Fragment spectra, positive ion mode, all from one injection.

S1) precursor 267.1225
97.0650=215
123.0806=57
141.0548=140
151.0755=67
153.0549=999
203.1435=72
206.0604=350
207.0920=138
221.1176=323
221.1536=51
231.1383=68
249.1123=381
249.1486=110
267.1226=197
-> C14H19O5+; most likely C14H18O5 as [M+H]+. No structure assigned. tR 14.9 min.
Fragment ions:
  267.1226: C14H19O5+ precursor
  249.1123: C14H17O4+ (H2O lost)
  221.1176: C13H17O3+ (CH2O2 lost)
  153.0549: C8H9O3+
  151.0755: C9H11O2+
  141.0548: C7H9O3+
  123.0806: C8H11O+
  97.0650: C6H9O+

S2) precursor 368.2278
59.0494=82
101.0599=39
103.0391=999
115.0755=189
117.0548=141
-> C16H34NO8+; most likely C16H30O8 as [M+NH4]+. No structure assigned. tR 14.0 min.
Fragment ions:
  117.0548: C5H9O3+
  115.0755: C6H11O2+
  103.0391: C4H7O3+
  59.0494: C3H7O+

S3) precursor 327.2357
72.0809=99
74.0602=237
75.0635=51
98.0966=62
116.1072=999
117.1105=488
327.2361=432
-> Likely Bisoprolol, CC(C)NCC(O)COc1ccc(COCCOC(C)C)cc1 (C18H31NO4, [M+H]+). What was isolated is the M+1 isotope of that ion. tR 13.7 min.

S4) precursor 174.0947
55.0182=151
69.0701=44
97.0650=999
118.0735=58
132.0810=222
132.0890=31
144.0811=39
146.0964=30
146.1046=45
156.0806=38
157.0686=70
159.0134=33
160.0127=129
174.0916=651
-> Tentative formulas, best first: C8H16NOS+, score 0.67. If right, neutral C8H15NOS, [M+H]+. Under C8H16NOS+: peaks explained: 157.0686 C8H13OS+, 97.0650 C6H9O+, 69.0701 C5H9+, 55.0182 C3H3O+. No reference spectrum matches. tR 14.9 min.

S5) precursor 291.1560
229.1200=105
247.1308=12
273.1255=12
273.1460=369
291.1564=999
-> Losses from the precursor: H2O to 273.1460. Tentative formulas, best first: C12H23N2O6+, score 0.25; C15H24NaO4+, score 0.09. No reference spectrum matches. tR 11.7 min.

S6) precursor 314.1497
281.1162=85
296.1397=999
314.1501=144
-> C17H20N3O3+; most likely C17H19N3O3 as [M+H]+. No structure assigned. tR 12.6 min.
Fragment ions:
  314.1501: C17H20N3O3+ precursor
  296.1397: C17H18N3O2+ (H2O lost)

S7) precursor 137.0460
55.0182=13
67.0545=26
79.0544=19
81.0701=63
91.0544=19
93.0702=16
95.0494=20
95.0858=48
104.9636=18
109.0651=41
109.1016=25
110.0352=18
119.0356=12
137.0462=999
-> The ion is C5H5N4O+. tR 10.1 min.

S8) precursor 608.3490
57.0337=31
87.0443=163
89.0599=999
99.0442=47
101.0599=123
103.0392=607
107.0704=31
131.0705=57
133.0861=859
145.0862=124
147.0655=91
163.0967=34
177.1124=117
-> Fragments with one fitting formula: 145.0862 C7H13O3+, 133.0861 C6H13O3+, 131.0705 C6H11O3+, 103.0392 C4H7O3+, 101.0599 C5H9O2+, 89.0599 C4H9O2+, 87.0443 C4H7O2+. Often a marker: 133.0861 (polyethylene glycol unit), 89.0599 (polyethylene glycol unit); isomers are possible. Tentative formulas, best first: C25H54NO15+, score 0.30. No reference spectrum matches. tR 12.6 min.

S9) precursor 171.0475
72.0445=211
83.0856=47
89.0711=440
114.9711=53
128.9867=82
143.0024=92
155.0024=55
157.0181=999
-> Formula: undetermined. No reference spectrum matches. tR 11.2 min.

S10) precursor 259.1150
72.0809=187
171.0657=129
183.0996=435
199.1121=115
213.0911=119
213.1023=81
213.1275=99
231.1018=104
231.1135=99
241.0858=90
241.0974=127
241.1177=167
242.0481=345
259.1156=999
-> Fragments with one fitting formula: 72.0809 C4H10N+. Formula: undetermined. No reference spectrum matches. tR 11.1 min.

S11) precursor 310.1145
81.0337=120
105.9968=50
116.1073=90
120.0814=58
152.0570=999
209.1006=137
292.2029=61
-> Best ion formula, uncertain: C12H16N5O5+. tR 9.2 min.
Structure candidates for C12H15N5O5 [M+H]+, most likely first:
  Nc1nc2c(ncn2C2OC3(CO)COCC2C3O)c(=O)[nH]1, p=11%
  3'-o-acetyl-2'-deoxyguanosine, CC(=O)OC1CC(n2cnc3c(=O)[nH]c(N)nc32)OC1CO, p=4%
  C=CC1(O)C(O)C(CO)OC1n1cnc2c(=O)[nH]c(N)nc21, p=4%
  not listed, p=81%
Fragment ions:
  152.0570: C5H6N5O+
  120.0814: C8H10N+
  81.0337: C5H5O+

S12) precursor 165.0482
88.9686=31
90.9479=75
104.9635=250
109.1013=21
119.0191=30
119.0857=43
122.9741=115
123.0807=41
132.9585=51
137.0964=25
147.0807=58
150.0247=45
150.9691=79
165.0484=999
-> Formula: undetermined. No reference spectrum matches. tR 9.8 min.

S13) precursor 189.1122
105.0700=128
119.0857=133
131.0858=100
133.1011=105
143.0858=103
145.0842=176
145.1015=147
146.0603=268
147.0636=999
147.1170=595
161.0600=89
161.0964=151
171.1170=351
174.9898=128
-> Formula: undetermined. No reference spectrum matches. tR 10.0 min.

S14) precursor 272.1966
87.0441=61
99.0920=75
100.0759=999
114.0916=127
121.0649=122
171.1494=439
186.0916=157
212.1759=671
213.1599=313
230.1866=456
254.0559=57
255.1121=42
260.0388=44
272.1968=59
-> [M+H]+ of C13H25N3O3; best candidate, uncertain: N-[4-[3-acetamidopropyl(acetyl)amino]butyl]acetamide, CC(=O)NCCCCN(CCCNC(C)=O)C(C)=O. Likely class: Carboxylic acids and derivatives. tR 9.8 min.
Structure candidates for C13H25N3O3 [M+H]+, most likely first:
  N-[4-[3-acetamidopropyl(acetyl)amino]butyl]acetamide, CC(=O)NCCCCN(CCCNC(C)=O)C(C)=O, p=53%
  not listed, p=47%
Fragment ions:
  272.1968: C13H26N3O3+ precursor
  230.1866: C11H24N3O2+ (C2H2O lost)
  213.1599: C11H21N2O2+ (C2H5NO lost)
  212.1759: C11H22N3O+ (C2H4O2 lost)
  171.1494: C9H19N2O+
  121.0649: C8H9O+
  114.0916: C6H12NO+
  100.0759: C5H10NO+
  99.0920: C5H11N2+
  87.0441: C4H7O2+

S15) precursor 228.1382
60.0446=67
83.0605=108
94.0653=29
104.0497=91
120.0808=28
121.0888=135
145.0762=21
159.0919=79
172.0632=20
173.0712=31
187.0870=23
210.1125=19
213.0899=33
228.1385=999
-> The ion is C15H18NO+. tR 11.0 min.

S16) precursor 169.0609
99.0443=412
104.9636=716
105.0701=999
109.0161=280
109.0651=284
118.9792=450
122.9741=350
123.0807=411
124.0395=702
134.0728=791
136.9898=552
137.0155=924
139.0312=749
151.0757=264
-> Losses from the precursor: CH3NO to 124.0395. Fragments with one fitting formula: 124.0395 C6H6NO2+, 105.0701 C8H9+, 99.0443 C5H7O2+. Formula: undetermined. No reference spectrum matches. tR 11.4 min.

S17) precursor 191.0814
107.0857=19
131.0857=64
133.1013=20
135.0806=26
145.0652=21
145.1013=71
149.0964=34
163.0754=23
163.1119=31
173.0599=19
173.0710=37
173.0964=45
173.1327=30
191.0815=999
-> Best ion formula, uncertain: C10H11N2O2+. tR 13.9 min.

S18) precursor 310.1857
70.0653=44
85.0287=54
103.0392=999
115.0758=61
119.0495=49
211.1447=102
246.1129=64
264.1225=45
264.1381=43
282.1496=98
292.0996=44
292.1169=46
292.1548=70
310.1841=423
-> Fragments with one fitting formula: 115.0758 C6H11O2+, 103.0392 C4H7O3+, 85.0287 C4H5O2+. Tentative formulas, best first: C13H28NO7+, score 0.13. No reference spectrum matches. tR 12.9 min.

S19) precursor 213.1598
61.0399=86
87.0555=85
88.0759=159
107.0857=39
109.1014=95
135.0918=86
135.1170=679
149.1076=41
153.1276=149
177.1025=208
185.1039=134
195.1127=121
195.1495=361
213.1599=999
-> C11H21N2O2+; most likely C11H20N2O2 as [M+H]+. No structure assigned. tR 9.9 min.
Fragment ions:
  213.1599: C11H21N2O2+ precursor
  195.1495: C11H19N2O+ (H2O lost)
  153.1276: C10H17O+ (CH4N2O lost)
  149.1076: C9H13N2+ (C2H8O2 lost)
  135.1170: C10H15+ (CH6N2O2 lost)
  135.0918: C8H11N2+ (C3H10O2 lost)
  109.1014: C8H13+
  107.0857: C8H11+
  88.0759: C4H10NO+
  87.0555: C3H7N2O+

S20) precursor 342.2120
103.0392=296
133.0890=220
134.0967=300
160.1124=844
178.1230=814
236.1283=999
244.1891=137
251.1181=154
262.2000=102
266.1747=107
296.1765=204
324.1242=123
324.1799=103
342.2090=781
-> Fragments with one fitting formula: 134.0967 C9H12N+, 103.0392 C4H7O3+. Tentative formulas, best first: C14H32NO8+, score 0.19. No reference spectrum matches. tR 12.8 min.

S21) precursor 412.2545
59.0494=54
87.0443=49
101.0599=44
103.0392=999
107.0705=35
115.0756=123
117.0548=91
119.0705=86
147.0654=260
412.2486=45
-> C18H38NO9+; most likely C18H34O9 as [M+NH4]+. No structure assigned. Likely class: Carboxylic acids and derivatives. tR 14.3 min.
Structure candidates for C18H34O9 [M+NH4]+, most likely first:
  CCOC(=O)COCCOCCOCCOCCOCC(=O)OC(C)(C)C, p=16%
  CC(C)(C)OOC(=O)COCCOCCOCCOCC(=O)OC(C)(C)C (in silico), p=6%
  not listed, p=78%
Fragment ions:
  147.0654: C6H11O4+
  119.0705: C5H11O3+
  117.0548: C5H9O3+
  115.0756: C6H11O2+
  103.0392: C4H7O3+
  101.0599: C5H9O2+
  87.0443: C4H7O2+
  59.0494: C3H7O+

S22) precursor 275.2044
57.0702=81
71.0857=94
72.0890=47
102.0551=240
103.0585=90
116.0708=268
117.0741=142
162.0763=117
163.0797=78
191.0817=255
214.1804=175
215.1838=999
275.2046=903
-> Best ion formula, uncertain: C14H28NO4+. What was isolated is the M+1 isotope of that ion. tR 14.0 min.

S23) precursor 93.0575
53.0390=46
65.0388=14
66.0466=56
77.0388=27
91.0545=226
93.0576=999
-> Losses from the precursor: HCN to 66.0466. Fragments with one fitting formula: 77.0388 C6H5+, 65.0388 C5H5+, 53.0390 C4H5+. Formula: undetermined. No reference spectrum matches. tR 10.7 min.

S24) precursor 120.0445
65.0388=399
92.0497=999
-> C7H6NO+; most likely C7H5NO as [M+H]+. No structure assigned. tR 12.2 min.
Structure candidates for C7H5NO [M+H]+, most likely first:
  Anthranil, c1ccc2nocc2c1, p=30%
  not listed, p=70%
Fragment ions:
  92.0497: C6H6N+ (CO lost)
  65.0388: C5H5+ (C2HNO lost)

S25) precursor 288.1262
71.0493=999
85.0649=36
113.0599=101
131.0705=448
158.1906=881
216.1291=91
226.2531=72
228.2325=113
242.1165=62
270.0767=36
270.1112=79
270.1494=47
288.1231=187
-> Fragments with one fitting formula: 131.0705 C6H11O3+, 113.0599 C6H9O2+, 71.0493 C4H7O+. Formula: undetermined. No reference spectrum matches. tR 14.2 min.

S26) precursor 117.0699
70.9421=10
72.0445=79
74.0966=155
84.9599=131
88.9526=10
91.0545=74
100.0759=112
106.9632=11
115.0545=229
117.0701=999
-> The ion is C9H9+. tR 9.4 min.

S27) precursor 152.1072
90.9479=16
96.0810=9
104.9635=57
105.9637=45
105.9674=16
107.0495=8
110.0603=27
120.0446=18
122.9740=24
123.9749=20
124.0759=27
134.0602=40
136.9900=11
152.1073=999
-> C9H14NO+; most likely C9H13NO as [M+H]+. No structure assigned. tR 10.4 min.

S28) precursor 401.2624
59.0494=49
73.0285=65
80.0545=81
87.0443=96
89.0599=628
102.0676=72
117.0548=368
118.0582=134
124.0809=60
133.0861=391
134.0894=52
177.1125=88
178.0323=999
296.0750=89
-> Fragments with one fitting formula: 133.0861 C6H13O3+, 117.0548 C5H9O3+, 89.0599 C4H9O2+, 87.0443 C4H7O2+, 73.0285 C3H5O2+. Often a marker: 133.0861 (polyethylene glycol unit), 89.0599 (polyethylene glycol unit); isomers are possible. Formula: undetermined. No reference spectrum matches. tR 13.7 min.

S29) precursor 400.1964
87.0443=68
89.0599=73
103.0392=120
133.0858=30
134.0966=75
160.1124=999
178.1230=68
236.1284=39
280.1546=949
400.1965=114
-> Tentative formulas, best first: C19H30NO8+, score 0.86. If right, neutral C19H26O8, [M+NH4]+. Under C19H30NO8+: fragments: 280.1546 C15H22NO4+, 178.1230 C11H16NO+, 160.1124 C11H14N+, 103.0392 C4H7O3+, 89.0599 C4H9O2+, 87.0443 C4H7O2+. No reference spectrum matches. tR 13.0 min.

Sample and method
MS platform: Q Exactive HF
Material: river surface water
Method: LC-HRMS Q Exactive HF, positive mode
Setting: river, Luxembourg monitoring
Extract: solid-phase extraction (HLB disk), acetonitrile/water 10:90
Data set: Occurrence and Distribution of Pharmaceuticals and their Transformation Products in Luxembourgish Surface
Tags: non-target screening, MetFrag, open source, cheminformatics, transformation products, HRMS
